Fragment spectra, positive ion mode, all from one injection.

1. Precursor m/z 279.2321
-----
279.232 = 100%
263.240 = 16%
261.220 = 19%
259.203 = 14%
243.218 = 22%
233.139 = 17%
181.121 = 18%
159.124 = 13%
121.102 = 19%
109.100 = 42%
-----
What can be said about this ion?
Likely formula C18H30O2 ([M+H]+, ion C18H31O2+). Elutes at 360 s.

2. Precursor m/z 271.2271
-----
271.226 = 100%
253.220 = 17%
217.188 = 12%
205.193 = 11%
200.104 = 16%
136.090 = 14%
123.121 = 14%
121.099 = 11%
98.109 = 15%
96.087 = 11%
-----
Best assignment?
Composition C16H31O3+; not identified further. This scan alone may not settle the call. Elutes at 358 s.

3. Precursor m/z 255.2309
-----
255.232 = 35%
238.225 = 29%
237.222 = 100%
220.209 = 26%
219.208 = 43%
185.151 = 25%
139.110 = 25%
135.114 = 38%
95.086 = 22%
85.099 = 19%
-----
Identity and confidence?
Likely formula C16H30O2 ([M+H]+, ion C16H31O2+). Elutes at 360 s.

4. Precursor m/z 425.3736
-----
425.373 = 35% [precursor]
323.314 = 25%
322.311 = 100% [C21H40NO+ loss of C4H9NO2]
-----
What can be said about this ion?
[M+H]+ of C25H48N2O3; a weak lead is CCCCCCCCC=CCCCCCCCC(=O)NCCC[N+](C)(C)CC(=O)[O-] or something close to it. Estimated probability 0.69. Elutes at 360 s.
Possible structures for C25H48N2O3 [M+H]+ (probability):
CCCCCCCCC=CCCCCCCCC(=O)NCCC[N+](C)(C)CC(=O)[O-] (69%)
other (31%)

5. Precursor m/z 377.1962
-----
375.307 = 10%
358.299 = 4%
298.245 = 14%
297.239 = 100% [C16H34NaO3+ loss of SO3]
284.286 = 4%
187.150 = 4% [C11H23S+ loss of C5H11NaO6]
175.175 = 4%
146.108 = 5%
95.087 = 4%
85.029 = 5% [C4H5O2+]
-----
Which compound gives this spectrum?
Likely formula C16H34O6S ([M+Na]+, ion C16H34NaO6S+). Estimated probability 0.84. Elutes at 353 s.
Possible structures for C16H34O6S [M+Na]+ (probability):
2-(2-dodecoxyethoxy)ethyl hydrogen sulfate, CCCCCCCCCCCCOCCOCCOS(=O)(=O)O (46%)
other (54%)

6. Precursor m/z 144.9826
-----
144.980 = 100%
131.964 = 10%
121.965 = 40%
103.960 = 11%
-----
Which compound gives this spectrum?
Reads as inorganic or metal-containing ion. Estimated probability 0.80. Elutes at 348 s.

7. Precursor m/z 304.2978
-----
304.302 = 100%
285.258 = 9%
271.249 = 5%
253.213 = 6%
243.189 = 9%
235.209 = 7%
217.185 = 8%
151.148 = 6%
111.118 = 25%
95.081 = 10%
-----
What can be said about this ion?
Composition C21H38N+; not identified further. This scan alone may not settle the call. Elutes at 355 s.

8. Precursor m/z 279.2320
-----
279.230 = 100% [precursor]
277.212 = 7%
243.210 = 5% [C18H27+ loss of 2 H2O]
209.152 = 7% [C13H21O2+ loss of C5H10]
195.139 = 7% [C12H19O2+ loss of C6H12]
137.130 = 6%
123.115 = 6%
109.102 = 13% [C8H13+ loss of C10H18O2]
95.085 = 9% [C7H11+ loss of C11H20O2]
81.070 = 6% [C6H9+ loss of C12H22O2]
-----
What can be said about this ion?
Composition C18H31O2+; not identified further. Estimated probability 1.00. Elutes at 356 s.

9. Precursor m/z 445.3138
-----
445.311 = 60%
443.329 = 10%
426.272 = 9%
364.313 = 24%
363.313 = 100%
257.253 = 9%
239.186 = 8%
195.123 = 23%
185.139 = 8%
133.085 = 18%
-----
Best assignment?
Tentative composition C22H46NaO7+. This ion alone may not settle the call. Elutes at 359 s.

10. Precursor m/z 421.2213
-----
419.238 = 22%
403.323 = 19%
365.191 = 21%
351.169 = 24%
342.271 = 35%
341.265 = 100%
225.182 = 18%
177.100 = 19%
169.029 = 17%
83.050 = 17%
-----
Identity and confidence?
Tentative composition C18H38NaO7S+. Elutes at 359 s.

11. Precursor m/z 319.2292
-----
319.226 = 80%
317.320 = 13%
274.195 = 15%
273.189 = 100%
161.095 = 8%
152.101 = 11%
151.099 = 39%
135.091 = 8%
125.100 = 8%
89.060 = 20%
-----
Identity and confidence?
Precursor loses C2H6O to 273.189. By mass alone: 89.060 C4H9O2+. Possible markers: 89.060 (polyethylene glycol unit). Elutes at 356 s.

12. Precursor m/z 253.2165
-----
253.216 = 77% [precursor]
237.219 = 28%
237.188 = 22%
235.204 = 100% [C16H27O+ loss of H2O]
219.215 = 26%
217.195 = 40% [C16H25+ loss of 2 H2O]
165.129 = 27%
151.148 = 30% [C11H19+ loss of C5H10O2]
111.116 = 35% [C8H15+ loss of C8H14O2]
97.102 = 43% [C7H13+ loss of C9H16O2]
-----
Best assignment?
Likely formula C16H28O2 ([M+H]+, ion C16H29O2+). Estimated probability 0.84. Elutes at 345 s.

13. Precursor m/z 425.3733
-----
425.375 = 32% [precursor]
423.231 = 3%
324.315 = 4%
323.314 = 28%
322.309 = 100% [C21H40NO+ loss of C4H9NO2]
145.103 = 2%
132.106 = 2%
-----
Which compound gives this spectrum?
Likely formula C25H48N2O3 ([M+H]+, ion C25H49N2O3+). This scan alone may not settle the call. Estimated probability 0.90. Elutes at 361 s.
Possible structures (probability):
CCCCCCCCC=CCCCCCCCC(=O)NCCC[N+](C)(C)CC(=O)[O-] as [M+H]+ (34%)
CCCCCCCCC=CCCCCCCCC(=O)NCCC[N+](C)(C)CC(=O)O as [M]+ (17%)
CCCCCCC=CCCCCCCCCCC(=O)NCCC[N+](C)(C)CC(=O)[O-] as [M+H]+ (5%)
other (44%)

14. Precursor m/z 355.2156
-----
310.312 = 10%
293.210 = 10%
282.279 = 15%
277.182 = 9% [C14H29O3S+ loss of C2H6O3]
275.256 = 34% [C16H35O3+ loss of SO3]
263.236 = 10%
179.148 = 11%
143.109 = 9%
107.069 = 100% [C4H11O3+]
89.059 = 10% [C4H9O2+]
-----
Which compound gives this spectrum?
[M+H]+ of C16H34O6S; probably 2-(2-dodecoxyethoxy)ethyl hydrogen sulfate, CCCCCCCCCCCCOCCOCCOS(=O)(=O)O or a near isomer. Class: Organic sulfuric acids and derivatives. This scan alone may not settle the call. Estimated probability 0.71. Elutes at 354 s.
Possible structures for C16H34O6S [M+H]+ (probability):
2-(2-dodecoxyethoxy)ethyl hydrogen sulfate, CCCCCCCCCCCCOCCOCCOS(=O)(=O)O (71%)
other (29%)

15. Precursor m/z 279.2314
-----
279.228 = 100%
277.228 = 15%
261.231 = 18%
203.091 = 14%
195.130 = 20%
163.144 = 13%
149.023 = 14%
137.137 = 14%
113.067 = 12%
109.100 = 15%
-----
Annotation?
Not annotated. Elutes at 348 s.

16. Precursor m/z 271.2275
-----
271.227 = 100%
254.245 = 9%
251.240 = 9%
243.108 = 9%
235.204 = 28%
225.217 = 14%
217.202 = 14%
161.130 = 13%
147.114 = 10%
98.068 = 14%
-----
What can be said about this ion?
Tentative composition C16H31O3+. This scan alone may not settle the call. Elutes at 356 s.

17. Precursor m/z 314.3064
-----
298.302 = 6%
297.297 = 19%
296.294 = 100% [C19H38NO+ loss of H2O]
278.276 = 5%
266.284 = 9% [C18H36N+ loss of CH4O2]
253.223 = 4%
221.189 = 10%
179.142 = 5%
149.056 = 5%
123.116 = 5% [C9H15+ loss of C10H25NO2]
-----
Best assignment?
Composition C19H40NO2+; not identified further. This scan alone may not settle the call. Estimated probability 0.90. Elutes at 352 s.

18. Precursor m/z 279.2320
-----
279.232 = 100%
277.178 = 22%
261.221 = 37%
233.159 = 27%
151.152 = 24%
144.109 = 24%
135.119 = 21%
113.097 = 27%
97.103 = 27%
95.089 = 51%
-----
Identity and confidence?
Likely formula C18H30O2 ([M+H]+, ion C18H31O2+). Elutes at 349 s.

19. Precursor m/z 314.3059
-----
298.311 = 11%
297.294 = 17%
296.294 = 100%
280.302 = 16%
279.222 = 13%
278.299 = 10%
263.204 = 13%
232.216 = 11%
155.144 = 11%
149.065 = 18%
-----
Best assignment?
Likely formula C19H39NO2 ([M+H]+, ion C19H40NO2+). Elutes at 353 s.

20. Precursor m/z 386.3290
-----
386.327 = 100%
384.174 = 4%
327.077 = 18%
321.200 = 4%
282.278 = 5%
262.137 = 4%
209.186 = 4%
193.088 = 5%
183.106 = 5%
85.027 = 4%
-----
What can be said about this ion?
Tentative composition C22H44NO4+. This scan alone may not settle the call. Elutes at 351 s.

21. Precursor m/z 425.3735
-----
425.372 = 40% [precursor]
324.317 = 3%
323.312 = 25%
322.310 = 100% [C21H40NO+ loss of C4H9NO2]
-----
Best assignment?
[M+H]+ of C25H48N2O3; a weak lead is CCCCCCCCC=CCCCCCCCC(=O)NCCC[N+](C)(C)CC(=O)[O-] or something close to it. Estimated probability 0.69. Elutes at 358 s.
Possible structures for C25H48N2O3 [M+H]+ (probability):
CCCCCCCCC=CCCCCCCCC(=O)NCCC[N+](C)(C)CC(=O)[O-] (69%)
other (31%)

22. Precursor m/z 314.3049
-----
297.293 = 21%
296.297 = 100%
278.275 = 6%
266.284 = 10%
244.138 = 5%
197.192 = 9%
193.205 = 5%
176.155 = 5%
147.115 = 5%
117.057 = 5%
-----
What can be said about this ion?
Tentative composition C19H40NO2+. This scan alone may not settle the call. Elutes at 347 s.

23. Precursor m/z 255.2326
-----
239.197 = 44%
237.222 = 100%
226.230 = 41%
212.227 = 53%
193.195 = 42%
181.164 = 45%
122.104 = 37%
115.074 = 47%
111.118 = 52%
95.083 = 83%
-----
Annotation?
Precursor loses H2O to 237.222, HNCO to 212.227. Elutes at 353 s.

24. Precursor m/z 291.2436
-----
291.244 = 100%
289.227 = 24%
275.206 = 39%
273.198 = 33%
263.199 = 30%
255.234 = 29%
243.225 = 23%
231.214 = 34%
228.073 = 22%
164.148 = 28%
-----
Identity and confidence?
Composition C18H31N2O+; not identified further. This scan alone may not settle the call. Much of the strong signal is not assigned to this ion. Elutes at 344 s.

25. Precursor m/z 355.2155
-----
353.217 = 6%
297.254 = 5%
277.255 = 5%
275.256 = 34% [C16H35O3+ loss of SO3]
263.234 = 5%
261.224 = 4%
187.026 = 25% [C4H11O6S+ loss of C12H24]
108.075 = 11%
107.070 = 100% [C4H11O3+]
106.050 = 11%
-----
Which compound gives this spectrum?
Tentative composition C16H35O6S+. This scan alone may not settle the call. Estimated probability 0.68. Elutes at 351 s.
Possible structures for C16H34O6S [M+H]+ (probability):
2-(2-dodecoxyethoxy)ethyl hydrogen sulfate, CCCCCCCCCCCCOCCOCCOS(=O)(=O)O (24%)
dodecyl 2-(2-hydroxyethoxy)ethyl sulfate, CCCCCCCCCCCCOS(=O)(=O)OCCOCCO (9%)
other (67%)

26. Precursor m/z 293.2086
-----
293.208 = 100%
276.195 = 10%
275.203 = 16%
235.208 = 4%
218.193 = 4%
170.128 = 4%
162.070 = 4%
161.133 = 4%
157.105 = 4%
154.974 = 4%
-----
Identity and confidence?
Tentative composition C18H29O3+. This scan alone may not settle the call. Elutes at 347 s.

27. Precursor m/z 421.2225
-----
421.221 = 16% [precursor]
385.205 = 2%
343.268 = 7%
342.270 = 18%
341.267 = 100% [C18H38NaO4+ loss of SO3]
283.176 = 3%
221.141 = 2%
177.112 = 5% [C8H17O4+]
133.081 = 3%
107.050 = 2%
-----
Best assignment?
[M+Na]+ of C18H38O7S; probably 2-[2-(2-dodecoxyethoxy)ethoxy]ethyl hydrogen sulfate, CCCCCCCCCCCCOCCOCCOCCOS(=O)(=O)O or a near isomer. Estimated probability 0.70. Elutes at 357 s.
Possible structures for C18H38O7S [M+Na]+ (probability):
2-[2-(2-dodecoxyethoxy)ethoxy]ethyl hydrogen sulfate, CCCCCCCCCCCCOCCOCCOCCOS(=O)(=O)O (70%)
other (30%)

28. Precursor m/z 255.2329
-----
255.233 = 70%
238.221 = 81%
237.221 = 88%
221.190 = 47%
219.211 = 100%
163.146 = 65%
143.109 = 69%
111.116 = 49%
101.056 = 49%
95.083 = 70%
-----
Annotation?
Tentative composition C16H31O2+. Much of the strong signal is not assigned to this ion. Elutes at 352 s.

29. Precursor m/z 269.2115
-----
269.209 = 62% [precursor]
251.198 = 36% [C16H27O2+ loss of H2O]
224.216 = 16%
223.207 = 100% [C15H27O+ loss of CH2O2]
211.211 = 18%
183.139 = 18%
171.136 = 16% [C10H19O2+ loss of C6H10O]
161.125 = 18%
141.128 = 46% [C9H17O+ loss of C7H12O2]
95.092 = 18%
-----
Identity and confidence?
Tentative composition C16H29O3+. Estimated probability 0.81. Elutes at 353 s.
Possible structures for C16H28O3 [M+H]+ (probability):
CC1(C)CC(C2(C(=O)O)CCCCCC2)C(C)(C)O1 (8%)
5-decyl-5-hydroxy-3,4-dimethylfuran-2-one, CCCCCCCCCCC1(O)OC(=O)C(C)=C1C (4%)
other (88%)

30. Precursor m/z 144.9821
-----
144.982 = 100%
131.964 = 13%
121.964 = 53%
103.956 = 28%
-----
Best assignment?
Tentative composition C5H2N2NaS+. This scan alone may not settle the call. Elutes at 345 s.

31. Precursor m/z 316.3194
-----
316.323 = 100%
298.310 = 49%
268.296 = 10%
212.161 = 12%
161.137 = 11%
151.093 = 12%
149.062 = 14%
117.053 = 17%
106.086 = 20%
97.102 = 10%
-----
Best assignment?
Tentative composition C19H42NO2+. Elutes at 356 s.

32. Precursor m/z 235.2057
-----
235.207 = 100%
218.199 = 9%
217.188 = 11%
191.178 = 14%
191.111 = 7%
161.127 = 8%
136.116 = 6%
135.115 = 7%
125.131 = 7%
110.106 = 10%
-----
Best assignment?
Composition C16H27O+; not identified further. This scan alone may not settle the call. Elutes at 346 s.

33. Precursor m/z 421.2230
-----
421.221 = 12% [precursor]
375.299 = 3%
343.287 = 4%
343.262 = 3%
342.271 = 30%
341.266 = 100% [C18H38NaO4+ loss of SO3]
185.149 = 3%
164.062 = 3%
133.087 = 5%
101.070 = 3%
-----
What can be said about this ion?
Likely formula C18H38O7S ([M+Na]+, ion C18H38NaO7S+). Estimated probability 0.73. Elutes at 355 s.
Possible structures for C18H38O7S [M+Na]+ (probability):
2-[2-(2-dodecoxyethoxy)ethoxy]ethyl hydrogen sulfate, CCCCCCCCCCCCOCCOCCOCCOS(=O)(=O)O (52%)
other (48%)

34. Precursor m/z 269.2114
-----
269.210 = 27% [precursor]
251.207 = 40%
249.220 = 17%
233.191 = 24% [C16H25O+ loss of 2 H2O]
215.176 = 39%
205.194 = 100% [C15H25+ loss of CH2O2 + H2O]
185.152 = 19% [C11H21O2+ loss of C5H8O]
135.116 = 45% [C10H15+ loss of C6H14O3]
121.102 = 48% [C9H13+ loss of C7H16O3]
107.087 = 22%
-----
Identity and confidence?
Tentative composition C16H29O3+. Estimated probability 0.87. Elutes at 360 s.

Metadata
Organism or sample type: Homo sapiens
Mass spectrometer: maXis
Study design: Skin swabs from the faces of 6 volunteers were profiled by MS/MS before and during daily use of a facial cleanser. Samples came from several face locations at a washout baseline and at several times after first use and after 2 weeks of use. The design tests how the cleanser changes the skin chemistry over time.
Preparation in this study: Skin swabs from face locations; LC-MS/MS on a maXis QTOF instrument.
Treatment: Colgate facial cleanser
Time: day 14, 0 hours after use
Material: facial skin swab
Project: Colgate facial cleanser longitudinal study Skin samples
